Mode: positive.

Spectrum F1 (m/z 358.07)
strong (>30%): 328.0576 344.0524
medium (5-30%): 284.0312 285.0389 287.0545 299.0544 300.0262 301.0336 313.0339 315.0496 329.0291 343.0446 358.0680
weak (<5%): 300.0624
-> Reads as iron adduct ion (FeC14H22O7+). Retention time: 4.3 min.

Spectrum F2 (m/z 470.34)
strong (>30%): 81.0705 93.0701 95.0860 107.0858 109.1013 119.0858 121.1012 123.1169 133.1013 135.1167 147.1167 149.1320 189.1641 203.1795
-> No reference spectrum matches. Formula: undetermined. Low-mass fragments fit 147.1167 C11H15+, 135.1167 C10H15+, 133.1013 C10H13+, 123.1169 C9H15+, 119.0858 C9H11+, 109.1013 C8H13+, 107.0858 C8H11+, 95.0860 C7H11+, 93.0701 C7H9+, 81.0705 C6H9+. Retention time: 4.3 min.

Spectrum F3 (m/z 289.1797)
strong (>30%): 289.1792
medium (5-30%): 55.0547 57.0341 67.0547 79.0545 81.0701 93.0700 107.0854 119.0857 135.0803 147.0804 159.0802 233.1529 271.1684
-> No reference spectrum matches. Formula: undetermined. Low-mass fragments fit 159.0802 C11H11O+, 135.0803 C9H11O+, 119.0857 C9H11+, 107.0854 C8H11+, 93.0700 C7H9+, 81.0701 C6H9+, 79.0545 C6H7+, 67.0547 C5H7+, 57.0341 C3H5O+, 55.0547 C4H7+. Retention time: 4.3 min.

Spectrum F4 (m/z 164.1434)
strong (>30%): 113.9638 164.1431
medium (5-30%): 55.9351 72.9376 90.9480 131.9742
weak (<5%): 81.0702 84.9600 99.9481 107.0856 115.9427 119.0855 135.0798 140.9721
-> Reads as inorganic or metal-containing ion. Retention time: 4.3 min.

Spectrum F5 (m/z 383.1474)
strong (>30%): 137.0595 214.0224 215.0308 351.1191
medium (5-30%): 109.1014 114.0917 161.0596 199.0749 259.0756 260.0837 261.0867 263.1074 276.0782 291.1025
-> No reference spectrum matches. Formula: undetermined. Low-mass fragments fit 114.0917 C6H12NO+, 109.1014 C8H13+. Retention time: 4.4 min.

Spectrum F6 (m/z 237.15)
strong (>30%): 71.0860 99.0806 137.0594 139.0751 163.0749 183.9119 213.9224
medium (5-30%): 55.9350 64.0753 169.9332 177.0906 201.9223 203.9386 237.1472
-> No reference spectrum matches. Formula: undetermined. Low-mass fragments fit 99.0806 C6H11O+, 71.0860 C5H11+. Retention time: 4.4 min.

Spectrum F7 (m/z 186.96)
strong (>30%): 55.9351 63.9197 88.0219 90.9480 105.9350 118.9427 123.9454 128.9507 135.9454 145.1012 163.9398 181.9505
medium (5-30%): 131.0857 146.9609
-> Reads as inorganic or metal-containing ion. Retention time: 4.4 min.

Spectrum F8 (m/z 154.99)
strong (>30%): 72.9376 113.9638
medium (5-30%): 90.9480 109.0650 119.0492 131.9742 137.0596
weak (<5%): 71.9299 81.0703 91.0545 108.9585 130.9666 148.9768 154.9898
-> Reads as inorganic or metal-containing ion. Retention time: 4.5 min.

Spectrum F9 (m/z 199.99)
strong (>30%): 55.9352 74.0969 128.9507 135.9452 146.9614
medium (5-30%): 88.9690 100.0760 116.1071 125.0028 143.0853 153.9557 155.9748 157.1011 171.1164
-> Reads as iron adduct ion (FeC4H13O3Cl+). Retention time: 4.5 min.

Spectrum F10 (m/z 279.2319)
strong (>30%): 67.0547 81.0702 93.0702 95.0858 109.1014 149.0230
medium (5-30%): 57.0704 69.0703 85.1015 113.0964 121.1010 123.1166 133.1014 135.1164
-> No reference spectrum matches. Formula: undetermined. Low-mass fragments fit 133.1014 C10H13+, 123.1166 C9H15+, 113.0964 C7H13O+, 109.1014 C8H13+, 95.0858 C7H11+, 93.0702 C7H9+, 85.1015 C6H13+, 81.0702 C6H9+, 69.0703 C5H9+, 67.0547 C5H7+, 57.0704 C4H9+. Retention time: 4.5 min.

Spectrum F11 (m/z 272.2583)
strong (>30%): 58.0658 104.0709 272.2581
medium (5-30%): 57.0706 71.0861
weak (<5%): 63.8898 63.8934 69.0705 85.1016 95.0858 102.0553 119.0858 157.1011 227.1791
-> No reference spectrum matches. Formula: undetermined. Low-mass fragments fit 104.0709 C4H10NO2+, 85.1016 C6H13+, 71.0861 C5H11+. Retention time: 4.5 min.

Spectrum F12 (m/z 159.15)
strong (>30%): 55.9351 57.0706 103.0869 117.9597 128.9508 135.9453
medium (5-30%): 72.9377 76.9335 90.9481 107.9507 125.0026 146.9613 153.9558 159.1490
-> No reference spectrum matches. Formula: undetermined. Low-mass fragments fit 103.0869 C4H11N2O+. Retention time: 4.5 min.

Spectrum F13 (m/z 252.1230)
strong (>30%): 140.0341 182.0811 210.0759
medium (5-30%): 168.0292 183.0842
weak (<5%): 211.0793 252.1217
-> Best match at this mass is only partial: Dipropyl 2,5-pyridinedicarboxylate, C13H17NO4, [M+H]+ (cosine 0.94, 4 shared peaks). Formula: undetermined. Low-mass fragments fit 140.0341 C6H6NO3+. Retention time: 4.5 min.

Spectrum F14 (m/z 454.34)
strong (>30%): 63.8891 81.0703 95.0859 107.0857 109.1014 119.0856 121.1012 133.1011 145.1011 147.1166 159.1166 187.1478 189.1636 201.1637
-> Ion formula C30H45O3+; adduct and structure open. Likely class: Prenol lipids. What was isolated is the M+1 isotope of that ion. Retention time: 4.6 min.

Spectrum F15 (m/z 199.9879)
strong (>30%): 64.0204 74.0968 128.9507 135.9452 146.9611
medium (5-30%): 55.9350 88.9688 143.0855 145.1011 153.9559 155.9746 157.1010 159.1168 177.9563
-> Reads as iron adduct ion (FeC5H8N2O3+). Retention time: 4.6 min.

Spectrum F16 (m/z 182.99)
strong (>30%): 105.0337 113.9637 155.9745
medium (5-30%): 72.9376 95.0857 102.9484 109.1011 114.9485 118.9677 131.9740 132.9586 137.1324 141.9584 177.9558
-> Reads as inorganic or metal-containing ion. Retention time: 4.6 min.

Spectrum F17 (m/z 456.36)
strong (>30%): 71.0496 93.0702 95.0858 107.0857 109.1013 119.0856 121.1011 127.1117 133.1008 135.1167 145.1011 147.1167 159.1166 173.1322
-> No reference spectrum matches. Formula: undetermined. Low-mass fragments fit 173.1322 C13H17+, 159.1166 C12H15+, 147.1167 C11H15+, 145.1011 C11H13+, 135.1167 C10H15+, 133.1008 C10H13+, 127.1117 C8H15O+, 119.0856 C9H11+, 109.1013 C8H13+, 107.0857 C8H11+, 95.0858 C7H11+, 93.0702 C7H9+, 71.0496 C4H7O+. Retention time: 4.6 min.

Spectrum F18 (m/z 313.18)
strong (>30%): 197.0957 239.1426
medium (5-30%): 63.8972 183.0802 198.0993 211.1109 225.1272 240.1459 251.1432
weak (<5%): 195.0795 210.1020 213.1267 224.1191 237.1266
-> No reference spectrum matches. Formula: undetermined. Retention time: 4.7 min.

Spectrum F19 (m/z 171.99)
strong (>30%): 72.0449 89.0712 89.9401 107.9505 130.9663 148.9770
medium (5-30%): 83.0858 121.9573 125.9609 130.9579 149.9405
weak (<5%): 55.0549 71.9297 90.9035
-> Reads as inorganic or metal-containing ion. Retention time: 4.7 min.

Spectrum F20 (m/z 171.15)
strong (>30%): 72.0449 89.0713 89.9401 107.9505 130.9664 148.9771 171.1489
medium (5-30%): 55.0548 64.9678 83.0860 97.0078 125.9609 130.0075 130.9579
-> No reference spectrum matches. Formula: undetermined. Low-mass fragments fit 89.0713 C3H9N2O+, 83.0860 C6H11+, 72.0449 C3H6NO+, 55.0548 C4H7+. Retention time: 4.7 min.

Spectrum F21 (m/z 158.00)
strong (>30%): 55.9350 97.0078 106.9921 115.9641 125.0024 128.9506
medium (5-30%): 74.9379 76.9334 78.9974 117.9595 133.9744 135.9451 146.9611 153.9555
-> Reads as inorganic or metal-containing ion. Retention time: 4.7 min.

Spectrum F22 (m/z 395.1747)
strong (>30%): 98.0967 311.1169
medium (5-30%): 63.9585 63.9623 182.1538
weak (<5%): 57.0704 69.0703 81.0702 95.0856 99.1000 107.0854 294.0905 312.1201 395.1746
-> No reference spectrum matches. Formula: undetermined. Low-mass fragments fit 98.0967 C6H12N+. Retention time: 4.8 min.

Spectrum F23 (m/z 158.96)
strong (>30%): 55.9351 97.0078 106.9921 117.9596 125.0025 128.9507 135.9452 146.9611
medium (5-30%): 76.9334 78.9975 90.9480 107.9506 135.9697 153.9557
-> Reads as calcium adduct ion (CaC4H2NO2Na+). Retention time: 4.8 min.

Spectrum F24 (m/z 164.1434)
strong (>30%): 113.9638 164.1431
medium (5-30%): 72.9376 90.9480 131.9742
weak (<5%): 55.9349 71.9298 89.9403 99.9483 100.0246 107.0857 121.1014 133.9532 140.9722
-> Reads as inorganic or metal-containing ion. Retention time: 4.8 min.

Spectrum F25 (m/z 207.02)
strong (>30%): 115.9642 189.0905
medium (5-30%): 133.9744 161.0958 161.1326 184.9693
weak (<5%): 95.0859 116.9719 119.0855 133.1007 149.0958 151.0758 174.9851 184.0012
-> Reads as inorganic or metal-containing ion. Retention time: 4.8 min.

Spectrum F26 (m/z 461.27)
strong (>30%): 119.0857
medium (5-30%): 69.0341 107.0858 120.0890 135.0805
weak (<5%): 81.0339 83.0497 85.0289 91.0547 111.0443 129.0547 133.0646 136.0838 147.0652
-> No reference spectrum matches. Formula: undetermined. Low-mass fragments fit 135.0805 C9H11O+, 119.0857 C9H11+, 107.0858 C8H11+, 69.0341 C4H5O+. Retention time: 4.8 min.

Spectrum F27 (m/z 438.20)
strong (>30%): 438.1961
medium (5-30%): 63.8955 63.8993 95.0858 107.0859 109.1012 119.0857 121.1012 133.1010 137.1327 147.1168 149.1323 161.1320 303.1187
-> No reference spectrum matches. Formula: undetermined. Low-mass fragments fit 149.1323 C11H17+, 147.1168 C11H15+, 137.1327 C10H17+, 133.1010 C10H13+, 119.0857 C9H11+, 109.1012 C8H13+, 107.0859 C8H11+, 95.0858 C7H11+. Retention time: 4.9 min.

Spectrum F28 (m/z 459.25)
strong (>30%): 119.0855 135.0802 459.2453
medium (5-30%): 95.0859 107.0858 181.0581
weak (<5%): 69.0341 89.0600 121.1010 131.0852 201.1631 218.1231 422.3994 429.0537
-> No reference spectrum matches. Formula: undetermined. Low-mass fragments fit 135.0802 C9H11O+, 119.0855 C9H11+, 107.0858 C8H11+, 95.0859 C7H11+. Retention time: 4.9 min.

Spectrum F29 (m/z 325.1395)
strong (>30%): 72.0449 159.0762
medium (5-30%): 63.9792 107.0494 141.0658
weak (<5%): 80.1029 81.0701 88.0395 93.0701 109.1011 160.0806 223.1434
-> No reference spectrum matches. Formula: undetermined. Low-mass fragments fit 159.0762 C6H11N2O3+, 141.0658 C6H9N2O2+, 107.0494 C7H7O+, 72.0449 C3H6NO+. Retention time: 4.9 min.

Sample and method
Organism or sample type: Euphorbiaceae
Instrument: Q-Exactive Plus
Study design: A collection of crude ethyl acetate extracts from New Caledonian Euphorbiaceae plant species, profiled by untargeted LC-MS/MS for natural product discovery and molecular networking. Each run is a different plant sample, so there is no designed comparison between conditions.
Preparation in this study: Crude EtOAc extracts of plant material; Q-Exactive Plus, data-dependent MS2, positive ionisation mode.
Sample metadata: method: Q-Exactive Plus, ddMS2, positive mode; setting: New Caledonia; extract: ethyl acetate; material: plant crude extract
Data set: New Caledonian Euphorbiaceae part1
